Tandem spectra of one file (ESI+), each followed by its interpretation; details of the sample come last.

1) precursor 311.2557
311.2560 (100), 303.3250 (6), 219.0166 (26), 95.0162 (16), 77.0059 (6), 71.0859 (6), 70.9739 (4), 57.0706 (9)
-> The ion is C17H36NaO3+. This ion alone may not settle the call. Retention 6.0 min.

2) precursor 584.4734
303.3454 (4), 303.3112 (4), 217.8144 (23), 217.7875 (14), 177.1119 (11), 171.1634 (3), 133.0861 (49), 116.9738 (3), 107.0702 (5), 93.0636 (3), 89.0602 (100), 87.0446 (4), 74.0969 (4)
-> [M+NH4]+ of C30H62O9; a weak lead is CCCCCCCCCCCCCCOCCOCCOCCOCCOCCOCCOCCOCCO or something close to it. Retention 6.1 min.
Peak assignments: 89.0602 = C4H9O2+ | 107.0702 = C4H11O3+ | 133.0861 = C6H13O3+ | 177.1119 = C8H17O4+
Structure candidates for C30H62O9 [M+NH4]+, most likely first: CCCCCCCCCCCCCCOCCOCCOCCOCCOCCOCCOCCOCCO (0.57) | other (0.43)

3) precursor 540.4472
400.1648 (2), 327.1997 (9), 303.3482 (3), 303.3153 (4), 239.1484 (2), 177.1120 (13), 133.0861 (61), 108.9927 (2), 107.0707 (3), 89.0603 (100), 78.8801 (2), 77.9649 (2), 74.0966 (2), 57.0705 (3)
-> [M+NH4]+ of C28H58O8; a weak lead is CCCCCCCCCCCCCCOCCOCCOCCOCCOCCOCCOCCO or something close to it. Likely class: Organooxygen compounds. Retention 6.1 min.
Structure candidates for C28H58O8 [M+NH4]+, most likely first: CCCCCCCCCCCCCCOCCOCCOCCOCCOCCOCCOCCO (0.59) | other (0.41)

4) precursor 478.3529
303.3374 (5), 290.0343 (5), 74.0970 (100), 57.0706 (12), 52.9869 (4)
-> Formula candidates: C28H48NO5+ (score 0.58, explains 50%). Top candidate: [M+H]+ of C28H47NO5. Assuming C28H48NO5+: main product ions: 74.0970 C4H12N+, 57.0706 C4H9+. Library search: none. Retention 6.1 min.

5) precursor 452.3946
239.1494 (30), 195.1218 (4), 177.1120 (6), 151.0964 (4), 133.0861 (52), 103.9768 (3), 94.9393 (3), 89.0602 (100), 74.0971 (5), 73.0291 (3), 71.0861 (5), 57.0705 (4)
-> Likely CCCCCCCCCCCCCCOCCOCCOCCOCCOCCO or a close isomer (C24H50O6, [M+NH4]+). Likely class: Organooxygen compounds. Retention 6.1 min.
Peak assignments: 57.0705 = C4H9+ | 71.0861 = C5H11+ | 239.1494 = C10H23O6+
Structure candidates for C24H50O6 [M+NH4]+, most likely first: CCCCCCCCCCCCCCOCCOCCOCCOCCOCCO (0.74) | other (0.26)

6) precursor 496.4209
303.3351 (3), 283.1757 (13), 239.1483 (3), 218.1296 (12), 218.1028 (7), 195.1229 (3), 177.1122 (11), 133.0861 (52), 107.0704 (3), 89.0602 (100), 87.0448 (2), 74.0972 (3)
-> Ion C26H58NO7+, likely [M+NH4]+ of C26H54O7; structure open. Likely class: Organooxygen compounds. Retention 6.1 min.
Peak assignments: 283.1757 = C12H27O7+
Structure candidates for C26H54O7 [M+NH4]+, most likely first: 3,6,9,12,15,18-Hexaoxadotriacontan-1-ol, CCCCCCCCCCCCCCOCCOCCOCCOCCOCCOCCO (0.30) | CCCCCCCCCCCCC(C)OCCOCCOCCOCCOCCOCCO (in silico) (0.07) | other (0.63)

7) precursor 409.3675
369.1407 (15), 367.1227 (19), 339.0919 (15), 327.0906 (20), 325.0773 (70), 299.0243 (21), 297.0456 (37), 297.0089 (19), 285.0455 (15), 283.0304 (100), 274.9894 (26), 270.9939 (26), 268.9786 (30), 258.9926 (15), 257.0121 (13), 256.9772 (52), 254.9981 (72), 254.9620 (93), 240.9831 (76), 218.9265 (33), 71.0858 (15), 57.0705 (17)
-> By mass alone: 71.0858 C5H11+. No confident formula. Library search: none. Retention 6.2 min.

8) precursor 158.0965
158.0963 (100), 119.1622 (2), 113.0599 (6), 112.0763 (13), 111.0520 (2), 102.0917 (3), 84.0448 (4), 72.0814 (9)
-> Tentative composition C11H12N+. Possibly formed in the source. Retention 6.3 min.

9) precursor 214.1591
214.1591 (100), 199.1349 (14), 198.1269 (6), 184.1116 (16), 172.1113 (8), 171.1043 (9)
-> Tentative composition C15H20N+. The call may need more than this one scan. Retention 6.5 min.

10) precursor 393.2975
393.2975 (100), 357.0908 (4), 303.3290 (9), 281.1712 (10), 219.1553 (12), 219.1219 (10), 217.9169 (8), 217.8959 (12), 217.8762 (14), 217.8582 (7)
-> The ion is C22H42NaO4+. This ion alone may not settle the call. Retention 6.9 min.

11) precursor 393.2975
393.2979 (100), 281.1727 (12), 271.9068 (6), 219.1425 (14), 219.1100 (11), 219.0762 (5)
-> Tentative composition C22H42NaO4+. Retention 7.9 min.

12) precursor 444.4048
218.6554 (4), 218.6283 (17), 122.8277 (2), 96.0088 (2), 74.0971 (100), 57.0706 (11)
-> The ion is C26H54NO4+. Likely class: Glycerolipids. Retention 8.0 min.
Peak assignments: 57.0706 = C4H9+ | 74.0971 = C4H12N+
Structure candidates for C26H53NO4 [M+H]+, most likely first: (1-hydroxy-3-octadecoxypropan-2-yl) N-butylcarbamate, CCCCCCCCCCCCCCCCCCOCC(CO)OC(=O)NCCCC (0.13) | other (0.87)

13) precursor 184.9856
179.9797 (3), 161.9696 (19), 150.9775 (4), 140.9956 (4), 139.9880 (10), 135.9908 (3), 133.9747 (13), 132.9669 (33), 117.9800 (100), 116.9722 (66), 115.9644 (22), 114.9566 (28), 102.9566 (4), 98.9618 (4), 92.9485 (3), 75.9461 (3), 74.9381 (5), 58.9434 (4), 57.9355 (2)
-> Reads as inorganic or metal-containing ion. Retention 8.2 min.

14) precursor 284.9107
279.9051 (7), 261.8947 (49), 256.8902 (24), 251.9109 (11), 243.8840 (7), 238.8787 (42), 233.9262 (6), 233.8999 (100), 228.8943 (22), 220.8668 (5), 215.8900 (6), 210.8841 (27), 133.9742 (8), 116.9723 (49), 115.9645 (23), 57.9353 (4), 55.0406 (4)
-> Reads as inorganic or metal-containing ion. Retention 8.2 min.

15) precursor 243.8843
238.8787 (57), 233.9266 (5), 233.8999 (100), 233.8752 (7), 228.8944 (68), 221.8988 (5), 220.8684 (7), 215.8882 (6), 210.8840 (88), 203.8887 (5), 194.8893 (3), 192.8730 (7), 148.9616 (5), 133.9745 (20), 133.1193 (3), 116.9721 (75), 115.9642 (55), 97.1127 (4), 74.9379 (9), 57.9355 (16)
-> Reads as inorganic or metal-containing ion. Retention 8.2 min.

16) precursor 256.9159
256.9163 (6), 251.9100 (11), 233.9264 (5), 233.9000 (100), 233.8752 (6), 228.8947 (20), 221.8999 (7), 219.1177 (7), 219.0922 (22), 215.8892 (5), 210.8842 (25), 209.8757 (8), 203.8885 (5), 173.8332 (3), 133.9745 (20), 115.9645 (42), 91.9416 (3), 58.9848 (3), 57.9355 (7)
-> Reads as inorganic or metal-containing ion. Retention 8.2 min.

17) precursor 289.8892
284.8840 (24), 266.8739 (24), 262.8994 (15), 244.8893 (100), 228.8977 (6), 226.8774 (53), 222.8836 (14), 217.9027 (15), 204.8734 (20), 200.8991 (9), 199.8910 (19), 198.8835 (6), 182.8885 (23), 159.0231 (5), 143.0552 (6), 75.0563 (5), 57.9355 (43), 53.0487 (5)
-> Reads as inorganic or metal-containing ion. Retention 8.2 min.

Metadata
Acquired on: Q Exactive HF
Method: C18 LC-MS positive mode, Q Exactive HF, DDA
Run type: pooled QC
Title: Botrytis-Bacillus - Interaction
Repository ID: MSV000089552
